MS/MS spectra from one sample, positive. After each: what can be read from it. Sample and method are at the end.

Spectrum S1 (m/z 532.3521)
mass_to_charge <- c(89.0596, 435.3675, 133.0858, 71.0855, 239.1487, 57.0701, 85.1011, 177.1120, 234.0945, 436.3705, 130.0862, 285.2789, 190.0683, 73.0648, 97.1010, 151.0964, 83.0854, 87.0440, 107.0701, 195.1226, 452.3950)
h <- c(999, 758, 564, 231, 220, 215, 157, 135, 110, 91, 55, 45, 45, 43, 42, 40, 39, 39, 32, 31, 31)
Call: [M+NH4]+ of C24H50O9S; a weak lead is CCCCCCCCCCCCCCOCCOCCOCCOCCOCCOS(=O)(=O)O or something close to it. Class: Organic sulfuric acids and derivatives. tR 7.5 min.
Peak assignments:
m/z 57.0701 C4H9+
m/z 71.0855 C5H11+
m/z 73.0648 C4H9O+
m/z 85.1011 C6H13+
m/z 89.0596 C4H9O2+
m/z 97.1010 C7H13+
m/z 151.0964 C6H15O4+
m/z 177.1120 C8H17O4+
m/z 190.0683 C11H12NS+
m/z 234.0945 C13H16NOS+
m/z 239.1487 C10H23O6+
m/z 285.2789 C18H37O2+
m/z 435.3675 C24H51O6+ (H3NO3S lost)
Ranked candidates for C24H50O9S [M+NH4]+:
CCCCCCCCCCCCCCOCCOCCOCCOCCOCCOS(=O)(=O)O 0.68
not listed 0.32

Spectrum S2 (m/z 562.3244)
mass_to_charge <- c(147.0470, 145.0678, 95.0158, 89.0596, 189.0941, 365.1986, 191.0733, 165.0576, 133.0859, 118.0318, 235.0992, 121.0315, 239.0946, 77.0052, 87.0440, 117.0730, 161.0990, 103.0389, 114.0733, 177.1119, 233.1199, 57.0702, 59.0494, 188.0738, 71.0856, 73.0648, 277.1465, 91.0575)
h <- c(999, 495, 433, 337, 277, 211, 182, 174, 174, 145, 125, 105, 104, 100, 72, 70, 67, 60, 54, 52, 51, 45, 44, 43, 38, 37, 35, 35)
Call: Small ions: 103.0389 C4H7O3+, 89.0596 C4H9O2+, 87.0440 C4H7O2+. Ranked ion formulas (unconfirmed): C24H52NO11S+ 0.10. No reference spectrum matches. tR 7.5 min.

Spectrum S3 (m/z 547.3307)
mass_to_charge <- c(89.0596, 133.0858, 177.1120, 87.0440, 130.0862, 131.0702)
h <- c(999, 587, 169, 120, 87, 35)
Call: [M+H]+ of C24H50O13, probably dodecaethylene glycol, OCCOCCOCCOCCOCCOCCOCCOCCOCCOCCOCCOCCO. Class: Organooxygen compounds. tR 7.5 min.
Peak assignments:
m/z 87.0440 C4H7O2+
m/z 89.0596 C4H9O2+ from *CCOCCO
m/z 177.1120 C8H17O4+ from *CCOCCOCCOCCO
Ranked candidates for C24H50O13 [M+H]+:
dodecaethylene glycol, OCCOCCOCCOCCOCCOCCOCCOCCOCCOCCOCCOCCO 0.84
not listed 0.16

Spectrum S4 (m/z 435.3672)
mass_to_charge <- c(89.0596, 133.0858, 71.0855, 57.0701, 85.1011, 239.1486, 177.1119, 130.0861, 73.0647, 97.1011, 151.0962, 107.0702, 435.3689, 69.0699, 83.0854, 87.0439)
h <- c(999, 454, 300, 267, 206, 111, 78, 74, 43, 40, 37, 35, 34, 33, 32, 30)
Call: [M+H]+ of C24H50O6; a weak lead is CCCCCCCCCCCCCCOCCOCCOCCOCCOCCO or something close to it. Class: Organooxygen compounds. tR 7.5 min.
Peak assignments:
m/z 57.0701 C4H9+
m/z 71.0855 C5H11+
m/z 73.0647 C4H9O+
m/z 85.1011 C6H13+
m/z 239.1486 C10H23O6+ (C14H28 lost)
m/z 435.3689 precursor
Ranked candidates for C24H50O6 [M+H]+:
CCCCCCCCCCCCCCOCCOCCOCCOCCOCCO 0.54
not listed 0.46

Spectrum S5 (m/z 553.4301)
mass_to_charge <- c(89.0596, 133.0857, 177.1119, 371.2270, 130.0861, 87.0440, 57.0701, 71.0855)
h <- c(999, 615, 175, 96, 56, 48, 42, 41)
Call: Likely formula C29H60O9 ([M+H]+, ion C29H61O9+). tR 7.5 min.
Peak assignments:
m/z 57.0701 C4H9+
m/z 71.0855 C5H11+
m/z 87.0440 C4H7O2+
m/z 89.0596 C4H9O2+
m/z 177.1119 C8H17O4+
m/z 371.2270 C16H35O9+ (C13H26 lost)
Ranked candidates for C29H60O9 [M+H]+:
CCCCCCCCCCCC(C)OCCOCCOCCOCCOCCOCCOCCOCCO 0.14
CCCCCCCCCCCCCOCCOCCOCCOCCOCCOCCOCCOCCO 0.11
not listed 0.75

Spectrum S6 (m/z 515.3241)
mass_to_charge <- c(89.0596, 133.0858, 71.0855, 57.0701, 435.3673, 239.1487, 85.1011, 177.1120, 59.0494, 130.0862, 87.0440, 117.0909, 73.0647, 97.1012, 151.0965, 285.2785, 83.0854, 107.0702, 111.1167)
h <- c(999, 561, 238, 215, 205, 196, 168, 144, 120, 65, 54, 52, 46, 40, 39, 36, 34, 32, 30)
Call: Best ion formula, uncertain: C24H51O9S+. tR 7.5 min.
Peak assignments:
m/z 57.0701 C4H9+
m/z 59.0494 C3H7O+
m/z 71.0855 C5H11+
m/z 73.0647 C4H9O+
m/z 85.1011 C6H13+
m/z 87.0440 C4H7O2+
m/z 89.0596 C4H9O2+
m/z 117.0909 C6H13O2+
m/z 177.1120 C8H17O4+
m/z 239.1487 C10H23O6+
m/z 435.3673 C24H51O6+ (SO3 lost)
Ranked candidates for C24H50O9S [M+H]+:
CCCCCCCCCCCCCCOCCOCCOCCOCCOCCOS(=O)(=O)O 0.29
not listed 0.71

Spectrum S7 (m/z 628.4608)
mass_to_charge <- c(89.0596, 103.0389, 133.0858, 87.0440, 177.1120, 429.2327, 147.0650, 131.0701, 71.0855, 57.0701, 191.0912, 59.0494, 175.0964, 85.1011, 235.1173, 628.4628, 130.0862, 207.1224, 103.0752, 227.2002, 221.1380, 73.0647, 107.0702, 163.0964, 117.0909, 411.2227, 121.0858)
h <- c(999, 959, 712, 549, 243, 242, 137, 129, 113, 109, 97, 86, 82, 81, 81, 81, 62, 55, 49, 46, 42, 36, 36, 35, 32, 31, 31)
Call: [M+NH4]+ of C31H62O11; a weak lead is CCCCCCCCCCCCCOCCOCCOCCOCCOCCOCCOCCOCCOCC(=O)O or something close to it. Class: Carboxylic acids and derivatives. tR 7.5 min.
Peak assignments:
m/z 57.0701 C4H9+
m/z 59.0494 C3H7O+
m/z 71.0855 C5H11+
m/z 85.1011 C6H13+
m/z 87.0440 C4H7O2+
m/z 89.0596 C4H9O2+
m/z 103.0389 C4H7O3+
m/z 103.0752 C5H11O2+
m/z 131.0701 C6H11O3+
m/z 147.0650 C6H11O4+
m/z 175.0964 C8H15O4+
m/z 177.1120 C8H17O4+
m/z 191.0912 C8H15O5+
m/z 207.1224 C9H19O5+
m/z 221.1380 C10H21O5+
m/z 227.2002 C14H27O2+
m/z 235.1173 C10H19O6+
m/z 429.2327 C18H37O11+ (C13H29N lost)
m/z 628.4628 precursor
Ranked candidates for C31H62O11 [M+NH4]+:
CCCCCCCCCCCCCOCCOCCOCCOCCOCCOCCOCCOCCOCC(=O)O 0.55
not listed 0.45

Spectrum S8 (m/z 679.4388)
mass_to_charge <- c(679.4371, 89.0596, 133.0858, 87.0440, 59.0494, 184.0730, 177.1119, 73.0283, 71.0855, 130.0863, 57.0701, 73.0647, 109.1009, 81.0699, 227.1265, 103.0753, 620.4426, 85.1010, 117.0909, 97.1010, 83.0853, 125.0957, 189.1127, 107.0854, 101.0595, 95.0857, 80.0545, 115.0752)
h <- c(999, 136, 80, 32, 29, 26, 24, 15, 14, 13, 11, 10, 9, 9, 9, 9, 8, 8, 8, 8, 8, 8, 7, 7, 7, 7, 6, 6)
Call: Best ion formula, uncertain: C33H68KO11+. This ion alone may not settle the call. tR 7.5 min.
Peak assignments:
m/z 57.0701 C4H9+
m/z 59.0494 C3H7O+
m/z 71.0855 C5H11+
m/z 73.0283 C3H5O2+
m/z 73.0647 C4H9O+
m/z 81.0699 C6H9+
m/z 83.0853 C6H11+
m/z 85.1010 C6H13+
m/z 87.0440 C4H7O2+
m/z 89.0596 C4H9O2+
m/z 95.0857 C7H11+
m/z 97.1010 C7H13+
m/z 101.0595 C5H9O2+
m/z 103.0753 C5H11O2+
m/z 107.0854 C8H11+
m/z 109.1009 C8H13+
m/z 115.0752 C6H11O2+
m/z 117.0909 C6H13O2+
m/z 125.0957 C8H13O+
m/z 177.1119 C8H17O4+
m/z 184.0730 C9H12O4+•
m/z 189.1127 C9H17O4+
m/z 227.1265 C12H19O4+
m/z 679.4371 precursor

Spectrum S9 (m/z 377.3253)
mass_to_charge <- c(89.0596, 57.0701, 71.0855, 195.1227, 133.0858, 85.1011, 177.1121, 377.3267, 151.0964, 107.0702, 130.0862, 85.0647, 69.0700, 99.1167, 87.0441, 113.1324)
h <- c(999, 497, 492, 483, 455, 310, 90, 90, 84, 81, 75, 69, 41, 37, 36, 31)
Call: [M+H]+ of C21H44O5; a weak lead is 2-[2-[2-(2-tridecoxyethoxy)ethoxy]ethoxy]ethanol, CCCCCCCCCCCCCOCCOCCOCCOCCO or something close to it. Class: Organooxygen compounds. tR 7.5 min.
Peak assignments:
m/z 57.0701 C4H9+
m/z 69.0700 C5H9+
m/z 71.0855 C5H11+
m/z 85.0647 C5H9O+
m/z 85.1011 C6H13+
m/z 107.0702 C4H11O3+
m/z 151.0964 C6H15O4+
m/z 195.1227 C8H19O5+ (C13H26 lost)
m/z 377.3267 precursor
Ranked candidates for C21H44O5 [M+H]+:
2-[2-[2-(2-tridecoxyethoxy)ethoxy]ethoxy]ethanol, CCCCCCCCCCCCCOCCOCCOCCOCCO 0.58
not listed 0.42

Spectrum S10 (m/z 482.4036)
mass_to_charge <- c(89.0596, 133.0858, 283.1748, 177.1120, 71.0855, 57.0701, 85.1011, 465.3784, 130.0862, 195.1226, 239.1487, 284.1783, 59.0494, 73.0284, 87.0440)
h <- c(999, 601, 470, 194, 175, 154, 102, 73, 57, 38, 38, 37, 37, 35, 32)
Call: Likely formula C25H52O7 ([M+NH4]+, ion C25H56NO7+). tR 7.5 min.
Peak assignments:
m/z 57.0701 C4H9+
m/z 71.0855 C5H11+
m/z 85.1011 C6H13+
m/z 283.1748 C12H27O7+ (C13H29N lost)
m/z 465.3784 C25H53O7+ (NH3 lost)
Ranked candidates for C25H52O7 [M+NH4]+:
CCCCCCCCCCCCCOCCOCCOCCOCCOCCOCCO 0.27
CCCCCCCCCCCC(C)OCCOCCOCCOCCOCCOCCO (in silico) 0.08
not listed 0.65

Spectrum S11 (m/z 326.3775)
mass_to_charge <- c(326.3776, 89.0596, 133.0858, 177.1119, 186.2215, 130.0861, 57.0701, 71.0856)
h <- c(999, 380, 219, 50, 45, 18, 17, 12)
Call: Composition C22H48N+; not identified further. tR 7.5 min.

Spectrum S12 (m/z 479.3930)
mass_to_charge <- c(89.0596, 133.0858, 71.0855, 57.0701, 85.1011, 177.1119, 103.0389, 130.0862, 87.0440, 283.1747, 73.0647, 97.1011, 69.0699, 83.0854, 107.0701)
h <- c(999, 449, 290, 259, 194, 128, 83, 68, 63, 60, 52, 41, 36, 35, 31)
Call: [M+H]+ of C26H54O7; a weak lead is 3,6,9,12,15,18-Hexaoxadotriacontan-1-ol, CCCCCCCCCCCCCCOCCOCCOCCOCCOCCOCCO or something close to it. Class: Organooxygen compounds. tR 7.5 min.
Peak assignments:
m/z 57.0701 C4H9+
m/z 71.0855 C5H11+
m/z 73.0647 C4H9O+
m/z 85.1011 C6H13+
m/z 87.0440 C4H7O2+
m/z 97.1011 C7H13+
m/z 103.0389 C4H7O3+
m/z 283.1747 C12H27O7+ (C14H28 lost)
Ranked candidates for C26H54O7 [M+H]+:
3,6,9,12,15,18-Hexaoxadotriacontan-1-ol, CCCCCCCCCCCCCCOCCOCCOCCOCCOCCOCCO 0.66
not listed 0.34

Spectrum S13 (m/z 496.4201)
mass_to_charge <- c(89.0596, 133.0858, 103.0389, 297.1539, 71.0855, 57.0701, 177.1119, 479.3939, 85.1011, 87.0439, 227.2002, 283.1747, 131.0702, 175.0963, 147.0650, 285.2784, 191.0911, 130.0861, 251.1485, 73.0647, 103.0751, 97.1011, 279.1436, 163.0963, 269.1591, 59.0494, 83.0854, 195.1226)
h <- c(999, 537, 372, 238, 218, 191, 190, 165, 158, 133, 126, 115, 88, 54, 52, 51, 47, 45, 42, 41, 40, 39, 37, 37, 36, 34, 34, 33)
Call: [M+NH4]+ of C26H54O7; a weak lead is 3,6,9,12,15,18-Hexaoxadotriacontan-1-ol, CCCCCCCCCCCCCCOCCOCCOCCOCCOCCOCCO or something close to it. tR 7.5 min.
Peak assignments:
m/z 57.0701 C4H9+
m/z 71.0855 C5H11+
m/z 73.0647 C4H9O+
m/z 85.1011 C6H13+
m/z 87.0439 C4H7O2+
m/z 103.0389 C4H7O3+
m/z 131.0702 C6H11O3+
m/z 147.0650 C6H11O4+
m/z 175.0963 C8H15O4+
m/z 191.0911 C8H15O5+
m/z 227.2002 C14H27O2+
m/z 251.1485 C11H23O6+
m/z 283.1747 C12H27O7+
m/z 479.3939 C26H55O7+ (NH3 lost)
Ranked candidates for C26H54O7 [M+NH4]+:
3,6,9,12,15,18-Hexaoxadotriacontan-1-ol, CCCCCCCCCCCCCCOCCOCCOCCOCCOCCOCCO 0.55
not listed 0.45

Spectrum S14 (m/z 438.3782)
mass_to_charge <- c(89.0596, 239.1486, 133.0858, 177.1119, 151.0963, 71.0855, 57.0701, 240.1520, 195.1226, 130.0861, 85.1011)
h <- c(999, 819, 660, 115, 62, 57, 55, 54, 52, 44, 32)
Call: Likely formula C23H48O6 ([M+NH4]+, ion C23H52NO6+). tR 7.6 min.
Peak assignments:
m/z 57.0701 C4H9+
m/z 71.0855 C5H11+
m/z 151.0963 C6H15O4+
m/z 195.1226 C8H19O5+
m/z 239.1486 C10H23O6+ (C13H29N lost)
Ranked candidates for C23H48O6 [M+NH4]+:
2-[2-[2-[2-(2-tridecoxyethoxy)ethoxy]ethoxy]ethoxy]ethanol, CCCCCCCCCCCCCOCCOCCOCCOCCOCCO 0.20
CCCCCCCCCCCC(C)OCCOCCOCCOCCOCCO (in silico) 0.11
not listed 0.69

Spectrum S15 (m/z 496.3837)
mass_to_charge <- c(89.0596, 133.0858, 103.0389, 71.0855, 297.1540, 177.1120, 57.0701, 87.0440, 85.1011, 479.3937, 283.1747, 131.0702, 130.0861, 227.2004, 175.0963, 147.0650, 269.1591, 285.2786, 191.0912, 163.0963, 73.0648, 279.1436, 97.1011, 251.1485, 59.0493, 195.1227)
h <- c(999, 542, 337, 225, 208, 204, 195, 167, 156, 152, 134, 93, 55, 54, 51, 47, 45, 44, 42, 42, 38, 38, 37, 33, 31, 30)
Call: [M+NH4]+ of C25H50O8; a weak lead is CCCCCCCCCCCCCOCCOCCOCCOCCOCCOCC(=O)O or something close to it. Class: Carboxylic acids and derivatives. tR 7.6 min.
Peak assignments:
m/z 57.0701 C4H9+
m/z 71.0855 C5H11+
m/z 85.1011 C6H13+
m/z 87.0440 C4H7O2+
m/z 89.0596 C4H9O2+
m/z 103.0389 C4H7O3+
m/z 131.0702 C6H11O3+
m/z 147.0650 C6H11O4+
m/z 163.0963 C7H15O4+
m/z 175.0963 C8H15O4+
m/z 177.1120 C8H17O4+
m/z 191.0912 C8H15O5+
m/z 227.2004 C14H27O2+
m/z 269.1591 C11H25O7+
m/z 283.1747 C12H27O7+
m/z 285.2786 C18H37O2+
m/z 297.1540 C12H25O8+ (C13H29N lost)
Ranked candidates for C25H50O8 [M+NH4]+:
CCCCCCCCCCCCCOCCOCCOCCOCCOCCOCC(=O)O 0.58
not listed 0.42

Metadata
Source given for the study: built environment
Acquired on: Q Exactive
Preparation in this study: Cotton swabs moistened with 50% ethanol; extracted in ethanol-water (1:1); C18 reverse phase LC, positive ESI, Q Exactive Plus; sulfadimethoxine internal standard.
Method: C18 positive ESI Q Exactive Plus
Extract: 50% ethanol
Material: linoleum surface swab
Surface location: floor_by_exit
Setting: research building
Title: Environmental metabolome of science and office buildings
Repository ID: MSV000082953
